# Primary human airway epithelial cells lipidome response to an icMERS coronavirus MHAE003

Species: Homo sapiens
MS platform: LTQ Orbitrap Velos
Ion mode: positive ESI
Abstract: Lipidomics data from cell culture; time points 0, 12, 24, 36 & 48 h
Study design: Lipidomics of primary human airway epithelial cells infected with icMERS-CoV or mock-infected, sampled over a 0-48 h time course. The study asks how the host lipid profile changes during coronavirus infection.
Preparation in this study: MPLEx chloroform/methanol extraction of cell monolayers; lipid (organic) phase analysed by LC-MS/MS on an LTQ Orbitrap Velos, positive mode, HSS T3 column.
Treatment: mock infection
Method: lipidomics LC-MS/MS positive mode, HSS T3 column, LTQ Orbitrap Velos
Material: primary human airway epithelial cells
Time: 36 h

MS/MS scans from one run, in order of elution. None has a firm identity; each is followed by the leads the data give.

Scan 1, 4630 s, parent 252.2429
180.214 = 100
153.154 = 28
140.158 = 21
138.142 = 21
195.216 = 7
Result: The ion is C15H30N3+. A better scan would help confirm this. Some main peaks are unassigned, so the spectrum may be mixed.

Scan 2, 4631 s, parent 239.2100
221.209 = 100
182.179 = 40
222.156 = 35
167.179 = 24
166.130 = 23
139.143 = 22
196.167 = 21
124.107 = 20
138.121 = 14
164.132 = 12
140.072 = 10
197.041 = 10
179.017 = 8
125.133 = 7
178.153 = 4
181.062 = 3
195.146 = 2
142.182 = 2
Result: The ion is C14H27N2O+. A better scan would help confirm this. Some main peaks are unassigned, so the spectrum may be mixed.

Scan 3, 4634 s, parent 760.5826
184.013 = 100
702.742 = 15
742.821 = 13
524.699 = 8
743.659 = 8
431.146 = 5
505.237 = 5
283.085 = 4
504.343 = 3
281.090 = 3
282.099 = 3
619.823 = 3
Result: A weak lead: PC 34:1, C42H83NO8P, [M]+. Confidence 0.56.

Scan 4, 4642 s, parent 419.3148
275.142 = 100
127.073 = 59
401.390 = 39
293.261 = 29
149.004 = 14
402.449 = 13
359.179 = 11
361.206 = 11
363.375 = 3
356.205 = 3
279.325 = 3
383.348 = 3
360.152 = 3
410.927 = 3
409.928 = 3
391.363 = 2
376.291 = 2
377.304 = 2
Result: Best ion formula, uncertain: C26H43O4+. A better scan would help confirm this. Some main peaks are unassigned, so the spectrum may be mixed.

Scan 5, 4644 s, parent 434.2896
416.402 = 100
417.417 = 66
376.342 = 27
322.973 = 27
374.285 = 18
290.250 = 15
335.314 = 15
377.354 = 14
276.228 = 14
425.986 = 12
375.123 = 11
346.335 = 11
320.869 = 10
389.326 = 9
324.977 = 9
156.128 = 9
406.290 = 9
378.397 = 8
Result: Best ion formula, uncertain: C25H40NO5+. Some main peaks are unassigned, so the spectrum may be mixed.

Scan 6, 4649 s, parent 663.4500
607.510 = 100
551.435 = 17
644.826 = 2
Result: Best ion formula, uncertain: C42H64O4P+. A better scan would help confirm this.

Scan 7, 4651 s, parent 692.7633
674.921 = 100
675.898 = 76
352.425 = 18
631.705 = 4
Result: Reads as inorganic or metal-containing ion. A better scan would help confirm this. Confidence 0.78.

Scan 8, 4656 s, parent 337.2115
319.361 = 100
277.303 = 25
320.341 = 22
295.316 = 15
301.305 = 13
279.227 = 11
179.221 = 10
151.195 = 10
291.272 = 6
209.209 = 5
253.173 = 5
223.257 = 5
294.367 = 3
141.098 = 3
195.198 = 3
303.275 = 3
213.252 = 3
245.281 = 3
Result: Best ion formula, uncertain: C18H29N2O4+. A better scan would help confirm this. Some main peaks are unassigned, so the spectrum may be mixed.

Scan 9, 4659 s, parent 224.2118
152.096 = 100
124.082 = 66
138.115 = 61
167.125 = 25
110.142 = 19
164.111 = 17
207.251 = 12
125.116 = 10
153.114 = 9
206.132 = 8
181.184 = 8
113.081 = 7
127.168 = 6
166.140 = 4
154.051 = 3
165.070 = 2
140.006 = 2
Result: The ion is C13H26N3+. A better scan would help confirm this. Some main peaks are unassigned, so the spectrum may be mixed.

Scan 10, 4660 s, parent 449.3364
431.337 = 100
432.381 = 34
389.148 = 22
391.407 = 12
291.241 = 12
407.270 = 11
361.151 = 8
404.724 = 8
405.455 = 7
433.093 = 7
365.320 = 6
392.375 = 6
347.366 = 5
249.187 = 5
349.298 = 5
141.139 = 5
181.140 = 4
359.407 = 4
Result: Best ion formula, uncertain: C26H45N2O4+. A better scan would help confirm this. Some main peaks are unassigned, so the spectrum may be mixed.

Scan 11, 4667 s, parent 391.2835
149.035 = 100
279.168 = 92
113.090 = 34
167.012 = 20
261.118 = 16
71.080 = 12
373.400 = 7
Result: Best ion formula, uncertain: C24H39O4+. A better scan would help confirm this. Some main peaks are unassigned, so the spectrum may be mixed.

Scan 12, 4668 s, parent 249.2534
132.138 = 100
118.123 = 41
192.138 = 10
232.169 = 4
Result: By mass alone: 132.138 C7H18NO+, 118.123 C6H16NO+.

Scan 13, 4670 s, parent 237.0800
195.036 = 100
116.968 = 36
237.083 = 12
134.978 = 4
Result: Likely calcium adduct ion: CaC8H21O3S+. Confidence 0.93.

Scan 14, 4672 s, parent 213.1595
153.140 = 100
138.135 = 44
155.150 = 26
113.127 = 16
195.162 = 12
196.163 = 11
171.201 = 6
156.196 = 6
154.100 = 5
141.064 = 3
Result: Best ion formula, uncertain: C11H21N2O2+. Some main peaks are unassigned, so the spectrum may be mixed.

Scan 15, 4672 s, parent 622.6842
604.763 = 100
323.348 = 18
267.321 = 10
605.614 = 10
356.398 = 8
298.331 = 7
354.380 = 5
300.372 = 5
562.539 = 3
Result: Best ion formula, uncertain: C42H88NO+. A better scan would help confirm this.

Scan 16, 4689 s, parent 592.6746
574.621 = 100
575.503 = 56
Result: Best ion formula, uncertain: C41H86N+. A better scan would help confirm this.

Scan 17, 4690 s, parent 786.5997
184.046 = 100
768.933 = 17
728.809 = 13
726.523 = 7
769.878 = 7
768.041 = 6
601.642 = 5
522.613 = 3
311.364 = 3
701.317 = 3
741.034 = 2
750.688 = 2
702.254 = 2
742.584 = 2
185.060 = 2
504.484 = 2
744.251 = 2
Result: Best ion formula, uncertain: C44H85NO8P+.

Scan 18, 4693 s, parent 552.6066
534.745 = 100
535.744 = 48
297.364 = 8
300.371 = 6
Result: Best ion formula, uncertain: C37H78NO+. A better scan would help confirm this.

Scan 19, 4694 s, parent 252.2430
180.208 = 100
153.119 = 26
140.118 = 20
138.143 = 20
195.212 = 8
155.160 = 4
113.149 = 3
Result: The ion is C15H30N3+. A better scan would help confirm this. Some main peaks are unassigned, so the spectrum may be mixed.

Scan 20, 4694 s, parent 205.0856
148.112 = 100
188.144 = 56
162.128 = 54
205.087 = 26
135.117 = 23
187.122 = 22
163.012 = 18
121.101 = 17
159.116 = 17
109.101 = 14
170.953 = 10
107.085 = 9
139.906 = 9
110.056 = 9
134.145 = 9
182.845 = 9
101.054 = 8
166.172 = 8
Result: Best ion formula, uncertain: C12H13O3+. A better scan would help confirm this.

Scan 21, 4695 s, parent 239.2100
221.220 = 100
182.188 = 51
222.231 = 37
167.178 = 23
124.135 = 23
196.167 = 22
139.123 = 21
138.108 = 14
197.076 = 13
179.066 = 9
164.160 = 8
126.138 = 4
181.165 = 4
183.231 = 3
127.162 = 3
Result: The ion is C14H27N2O+. A better scan would help confirm this. Some main peaks are unassigned, so the spectrum may be mixed.

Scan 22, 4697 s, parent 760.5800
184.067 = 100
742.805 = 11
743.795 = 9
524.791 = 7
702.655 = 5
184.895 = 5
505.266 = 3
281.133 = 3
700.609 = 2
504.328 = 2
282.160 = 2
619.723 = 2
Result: The ion is C42H83NO8P+.

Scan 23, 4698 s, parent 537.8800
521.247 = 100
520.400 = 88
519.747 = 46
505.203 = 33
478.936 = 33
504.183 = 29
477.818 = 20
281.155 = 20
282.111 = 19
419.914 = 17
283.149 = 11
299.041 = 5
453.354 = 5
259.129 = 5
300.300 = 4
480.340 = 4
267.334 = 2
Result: Reads as inorganic or metal-containing ion. A better scan would help confirm this. Confidence 0.78.

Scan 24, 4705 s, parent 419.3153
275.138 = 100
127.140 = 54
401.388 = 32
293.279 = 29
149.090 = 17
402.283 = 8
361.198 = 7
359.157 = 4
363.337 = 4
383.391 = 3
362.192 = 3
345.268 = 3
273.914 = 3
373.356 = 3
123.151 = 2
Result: Best ion formula, uncertain: C26H43O4+. A better scan would help confirm this. Some main peaks are unassigned, so the spectrum may be mixed.

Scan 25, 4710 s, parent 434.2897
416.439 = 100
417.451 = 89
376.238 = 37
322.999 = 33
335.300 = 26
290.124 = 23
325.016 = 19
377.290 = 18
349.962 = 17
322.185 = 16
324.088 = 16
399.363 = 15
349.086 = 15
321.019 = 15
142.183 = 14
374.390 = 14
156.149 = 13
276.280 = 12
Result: Best ion formula, uncertain: C25H40NO5+. Some main peaks are unassigned, so the spectrum may be mixed.
